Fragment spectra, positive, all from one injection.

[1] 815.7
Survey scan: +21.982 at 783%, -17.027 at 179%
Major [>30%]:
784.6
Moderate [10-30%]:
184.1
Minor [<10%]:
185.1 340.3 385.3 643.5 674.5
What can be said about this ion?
Tentatively the lipid PC O-38:3 (C46H88NO7P, [M+NH4]+). (p = 0.52). RT = 0.9 min

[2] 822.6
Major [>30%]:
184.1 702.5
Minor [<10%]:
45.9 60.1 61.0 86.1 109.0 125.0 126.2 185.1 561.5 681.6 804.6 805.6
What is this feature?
Peaks explained: 804.6 C47H83NO7P+, 86.1 C5H12N+. Ion formula probably C47H85NO8P+. RT = 0.8 min

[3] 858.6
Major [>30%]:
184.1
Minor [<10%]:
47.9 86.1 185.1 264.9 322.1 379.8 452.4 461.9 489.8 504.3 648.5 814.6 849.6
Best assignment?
Fragments: 648.5 C34H67NO8P+, 86.1 C5H12N+. Ion formula probably C46H85NO11P+. RT = 0.8 min

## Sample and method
Sample origin: Homo sapiens
Acquired on: ABI Sciex 6600 TripleTOF
Sample metadata: material: breast cancer cells; strain: MCF-7; genotype: YEATS4 knockdown; sample source: MCF-7 cell; chromatography: Reversed phase; ACQUITY UPLC BEH Amide (100 x 2.1mm,1.7um)
Data set: Untargeted metabolomic profile in control and YEATS4 knockdown MCF-7 cells
